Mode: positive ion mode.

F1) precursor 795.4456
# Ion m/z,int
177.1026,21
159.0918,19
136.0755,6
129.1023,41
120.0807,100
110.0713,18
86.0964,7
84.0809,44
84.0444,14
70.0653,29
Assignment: Small ions: 159.0918 C10H11N2+, 129.1023 C6H13N2O+, 120.0807 C8H10N+, 110.0713 C5H8N3+, 86.0964 C5H12N+, 84.0809 C5H10N+, 84.0444 C4H6NO+, 70.0653 C4H8N+. Eluted at 4.1 min.

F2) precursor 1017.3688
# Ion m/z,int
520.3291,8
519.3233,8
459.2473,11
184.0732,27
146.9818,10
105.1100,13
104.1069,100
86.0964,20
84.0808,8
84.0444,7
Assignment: Small ions: 104.1069 C5H14NO+, 86.0964 C5H12N+, 84.0808 C5H10N+, 84.0444 C4H6NO+. Eluted at 6.2 min.

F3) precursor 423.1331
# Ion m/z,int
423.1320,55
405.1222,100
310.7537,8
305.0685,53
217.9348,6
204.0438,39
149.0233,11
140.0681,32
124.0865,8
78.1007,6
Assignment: Losses from the precursor: H2O to 405.1222. Small ions: 124.0865 C6H10N3+. Ranked ion formulas (unconfirmed): C16H17F2N8O4+, score 0.50; C19H16FN8O3+, score 0.50. Eluted at 2.6 min.

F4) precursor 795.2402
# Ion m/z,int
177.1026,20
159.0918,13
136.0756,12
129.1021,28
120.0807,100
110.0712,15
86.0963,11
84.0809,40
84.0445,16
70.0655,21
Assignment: Small ions: 159.0918 C10H11N2+, 136.0756 C8H10NO+, 129.1021 C6H13N2O+, 120.0807 C8H10N+, 110.0712 C5H8N3+, 84.0809 C5H10N+, 84.0445 C4H6NO+, 70.0655 C4H8N+. Eluted at 4.0 min.

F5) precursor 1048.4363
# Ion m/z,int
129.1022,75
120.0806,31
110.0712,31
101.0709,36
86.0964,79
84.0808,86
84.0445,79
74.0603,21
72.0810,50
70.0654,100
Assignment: Small ions: 129.1022 C6H13N2O+, 110.0712 C5H8N3+, 101.0709 C4H9N2O+, 86.0964 C5H12N+, 84.0808 C5H10N+, 84.0445 C4H6NO+, 72.0810 C4H10N+, 70.0654 C4H8N+. Eluted at 5.5 min.

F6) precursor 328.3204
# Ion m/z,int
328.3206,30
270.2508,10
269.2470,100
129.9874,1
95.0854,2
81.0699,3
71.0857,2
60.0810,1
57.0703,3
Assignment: Losses from the precursor: C3H9N to 269.2470. [M]+ of C20H42NO2; a weak lead is trimethyl(2-pentadecanoyloxyethyl)azanium, CCCCCCCCCCCCCCC(=O)OCC[N+](C)(C)C or something close to it. Estimated probability 0.57. Eluted at 6.7 min.
Ranked candidates for C20H42NO2 [M]+: trimethyl(2-pentadecanoyloxyethyl)azanium, CCCCCCCCCCCCCCC(=O)OCC[N+](C)(C)C 0.57; other 0.43

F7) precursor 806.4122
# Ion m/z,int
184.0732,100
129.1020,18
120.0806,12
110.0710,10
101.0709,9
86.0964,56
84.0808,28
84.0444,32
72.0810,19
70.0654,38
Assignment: Small ions: 129.1020 C6H13N2O+, 120.0806 C8H10N+, 110.0710 C5H8N3+, 86.0964 C5H12N+, 84.0808 C5H10N+, 84.0444 C4H6NO+, 72.0810 C4H10N+, 70.0654 C4H8N+. Eluted at 5.3 min.

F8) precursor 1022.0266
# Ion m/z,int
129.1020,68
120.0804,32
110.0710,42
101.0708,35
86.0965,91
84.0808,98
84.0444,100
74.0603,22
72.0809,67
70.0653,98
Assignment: Small ions: 129.1020 C6H13N2O+, 110.0710 C5H8N3+, 101.0708 C4H9N2O+, 86.0965 C5H12N+, 84.0808 C5H10N+, 84.0444 C4H6NO+, 72.0809 C4H10N+, 70.0653 C4H8N+. Eluted at 5.4 min.

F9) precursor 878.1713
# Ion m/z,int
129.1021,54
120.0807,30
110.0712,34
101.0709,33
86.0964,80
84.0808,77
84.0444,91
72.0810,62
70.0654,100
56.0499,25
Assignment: Small ions: 129.1021 C6H13N2O+, 110.0712 C5H8N3+, 101.0709 C4H9N2O+, 86.0964 C5H12N+, 84.0808 C5H10N+, 84.0444 C4H6NO+, 72.0810 C4H10N+, 70.0654 C4H8N+. Eluted at 5.4 min.

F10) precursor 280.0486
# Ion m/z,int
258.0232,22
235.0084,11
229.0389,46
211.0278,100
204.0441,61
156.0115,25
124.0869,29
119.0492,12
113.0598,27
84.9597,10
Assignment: Small ions: 113.0598 C6H9O2+. Eluted at 3.7 min.

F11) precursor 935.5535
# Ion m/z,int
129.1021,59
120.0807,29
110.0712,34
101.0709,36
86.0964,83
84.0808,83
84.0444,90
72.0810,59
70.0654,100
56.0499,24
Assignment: Small ions: 129.1021 C6H13N2O+, 110.0712 C5H8N3+, 101.0709 C4H9N2O+, 86.0964 C5H12N+, 84.0808 C5H10N+, 84.0444 C4H6NO+, 72.0810 C4H10N+, 70.0654 C4H8N+. Eluted at 5.3 min.

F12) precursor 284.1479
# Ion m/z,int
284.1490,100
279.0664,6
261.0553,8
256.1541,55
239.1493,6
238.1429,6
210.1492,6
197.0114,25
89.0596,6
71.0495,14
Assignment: Losses from the precursor: CO to 256.1541, CH2O2 to 238.1429. Small ions: 89.0596 C4H9O2+, 71.0495 C4H7O+. Eluted at 2.9 min.

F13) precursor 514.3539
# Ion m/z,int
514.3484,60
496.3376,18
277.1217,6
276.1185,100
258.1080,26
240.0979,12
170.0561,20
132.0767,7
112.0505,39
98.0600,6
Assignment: Small ions: 170.0561 C6H8N3O3+, 112.0505 C4H6N3O+, 98.0600 C5H8NO+. Eluted at 6.4 min.

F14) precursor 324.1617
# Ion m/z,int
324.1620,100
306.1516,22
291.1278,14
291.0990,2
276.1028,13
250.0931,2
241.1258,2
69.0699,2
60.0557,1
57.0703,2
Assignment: Losses from the precursor: H2O to 306.1516. Small ions: 69.0699 C5H9+, 57.0703 C4H9+. Eluted at 6.6 min.

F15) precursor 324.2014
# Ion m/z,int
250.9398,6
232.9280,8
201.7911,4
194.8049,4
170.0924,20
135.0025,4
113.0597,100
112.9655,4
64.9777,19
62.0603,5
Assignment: Ion formula probably C14H30NO7+. Another ion of the same compound would help confirm this. Estimated probability 0.58. Eluted at 3.2 min.

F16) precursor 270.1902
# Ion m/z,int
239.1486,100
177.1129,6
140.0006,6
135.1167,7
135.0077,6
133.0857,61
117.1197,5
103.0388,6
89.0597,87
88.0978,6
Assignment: Losses from the precursor: CH5N to 239.1486. Main product ions: 239.1486 C10H23O6+, 89.0597 C4H9O2+. Tentatively 2,5,8,11,14-Pentaoxahexadecan-16-ol, COCCOCCOCCOCCOCCO (C11H24O6, [M+NH4]+). Class: Organooxygen compounds. Estimated probability 0.60. Eluted at 1.0 min.
Ranked candidates for C11H24O6 [M+NH4]+: 2,5,8,11,14-Pentaoxahexadecan-16-ol, COCCOCCOCCOCCOCCO 0.60; other 0.40

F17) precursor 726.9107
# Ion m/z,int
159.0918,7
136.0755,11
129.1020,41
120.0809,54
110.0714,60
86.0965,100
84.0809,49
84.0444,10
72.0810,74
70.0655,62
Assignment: Small ions: 136.0755 C8H10NO+, 129.1020 C6H13N2O+, 120.0809 C8H10N+, 110.0714 C5H8N3+, 86.0965 C5H12N+, 84.0809 C5H10N+, 72.0810 C4H10N+, 70.0655 C4H8N+. Eluted at 4.6 min.

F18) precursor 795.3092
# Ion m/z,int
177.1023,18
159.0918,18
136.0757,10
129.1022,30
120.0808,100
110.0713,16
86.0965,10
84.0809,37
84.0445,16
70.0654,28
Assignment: Small ions: 159.0918 C10H11N2+, 136.0757 C8H10NO+, 129.1022 C6H13N2O+, 120.0808 C8H10N+, 110.0713 C5H8N3+, 84.0809 C5H10N+, 84.0445 C4H6NO+, 70.0654 C4H8N+. Eluted at 4.0 min.

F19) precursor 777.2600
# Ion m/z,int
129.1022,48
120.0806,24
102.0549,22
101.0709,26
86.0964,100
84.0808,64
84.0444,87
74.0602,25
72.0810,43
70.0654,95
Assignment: Small ions: 129.1022 C6H13N2O+, 101.0709 C4H9N2O+, 86.0964 C5H12N+, 84.0808 C5H10N+, 84.0444 C4H6NO+, 74.0602 C3H8NO+, 72.0810 C4H10N+, 70.0654 C4H8N+. Eluted at 5.3 min.

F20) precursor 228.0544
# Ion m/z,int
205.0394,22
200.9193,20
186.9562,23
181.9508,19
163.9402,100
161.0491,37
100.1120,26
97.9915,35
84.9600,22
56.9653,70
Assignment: Reads as calcium adduct ion (CaC8H14NO4+). Estimated probability 0.53. Eluted at 1.2 min.

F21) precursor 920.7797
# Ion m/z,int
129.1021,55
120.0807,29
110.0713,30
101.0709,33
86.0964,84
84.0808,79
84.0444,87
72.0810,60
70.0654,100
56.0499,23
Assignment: Small ions: 129.1021 C6H13N2O+, 110.0713 C5H8N3+, 101.0709 C4H9N2O+, 86.0964 C5H12N+, 84.0808 C5H10N+, 84.0444 C4H6NO+, 72.0810 C4H10N+, 70.0654 C4H8N+. Eluted at 5.4 min.

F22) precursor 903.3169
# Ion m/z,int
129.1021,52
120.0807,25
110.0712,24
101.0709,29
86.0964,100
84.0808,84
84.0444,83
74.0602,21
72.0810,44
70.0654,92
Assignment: Small ions: 129.1021 C6H13N2O+, 120.0807 C8H10N+, 101.0709 C4H9N2O+, 86.0964 C5H12N+, 84.0808 C5H10N+, 84.0444 C4H6NO+, 72.0810 C4H10N+, 70.0654 C4H8N+. Eluted at 5.3 min.

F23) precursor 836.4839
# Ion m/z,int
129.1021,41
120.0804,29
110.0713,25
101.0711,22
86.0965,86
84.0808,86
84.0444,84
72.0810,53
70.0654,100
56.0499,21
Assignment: Small ions: 129.1021 C6H13N2O+, 120.0804 C8H10N+, 110.0713 C5H8N3+, 86.0965 C5H12N+, 84.0808 C5H10N+, 84.0444 C4H6NO+, 72.0810 C4H10N+, 70.0654 C4H8N+. Eluted at 5.4 min.

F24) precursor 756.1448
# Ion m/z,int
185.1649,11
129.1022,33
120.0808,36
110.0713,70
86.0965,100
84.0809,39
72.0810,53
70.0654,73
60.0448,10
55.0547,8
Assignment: Small ions: 129.1022 C6H13N2O+, 120.0808 C8H10N+, 110.0713 C5H8N3+, 86.0965 C5H12N+, 84.0809 C5H10N+, 72.0810 C4H10N+, 70.0654 C4H8N+, 60.0448 C2H6NO+. Ranked ion formulas (unconfirmed): C21H35N5O23P+, score 0.31. Eluted at 4.4 min.

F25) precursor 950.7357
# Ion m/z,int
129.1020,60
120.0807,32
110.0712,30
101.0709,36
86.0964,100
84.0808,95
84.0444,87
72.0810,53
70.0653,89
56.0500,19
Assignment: Small ions: 129.1020 C6H13N2O+, 120.0807 C8H10N+, 101.0709 C4H9N2O+, 86.0964 C5H12N+, 84.0808 C5H10N+, 84.0444 C4H6NO+, 72.0810 C4H10N+, 70.0653 C4H8N+. Eluted at 5.4 min.

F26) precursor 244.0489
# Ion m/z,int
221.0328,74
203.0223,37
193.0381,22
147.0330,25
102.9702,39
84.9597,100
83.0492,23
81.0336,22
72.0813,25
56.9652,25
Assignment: Reads as calcium adduct ion (CaC8H14NO5+). Estimated probability 0.68. Eluted at 0.8 min.

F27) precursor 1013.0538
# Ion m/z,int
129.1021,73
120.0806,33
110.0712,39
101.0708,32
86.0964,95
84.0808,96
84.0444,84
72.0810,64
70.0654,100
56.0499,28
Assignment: Small ions: 129.1021 C6H13N2O+, 120.0806 C8H10N+, 110.0712 C5H8N3+, 86.0964 C5H12N+, 84.0808 C5H10N+, 84.0444 C4H6NO+, 72.0810 C4H10N+, 70.0654 C4H8N+. Eluted at 5.5 min.

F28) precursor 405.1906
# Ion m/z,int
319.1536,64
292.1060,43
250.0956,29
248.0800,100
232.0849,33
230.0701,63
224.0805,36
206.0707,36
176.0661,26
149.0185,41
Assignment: No annotation. Eluted at 0.4 min.

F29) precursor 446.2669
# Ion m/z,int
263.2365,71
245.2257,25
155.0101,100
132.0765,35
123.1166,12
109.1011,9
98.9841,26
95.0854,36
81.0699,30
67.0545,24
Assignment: Small ions: 123.1166 C9H15+, 109.1011 C8H13+, 95.0854 C7H11+, 81.0699 C6H9+, 67.0545 C5H7+. Eluted at 6.8 min.

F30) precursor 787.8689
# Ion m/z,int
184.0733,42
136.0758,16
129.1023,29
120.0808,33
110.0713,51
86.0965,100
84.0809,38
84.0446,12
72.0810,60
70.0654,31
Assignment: Small ions: 136.0758 C8H10NO+, 129.1023 C6H13N2O+, 120.0808 C8H10N+, 110.0713 C5H8N3+, 86.0965 C5H12N+, 84.0809 C5H10N+, 72.0810 C4H10N+, 70.0654 C4H8N+. Eluted at 4.7 min.
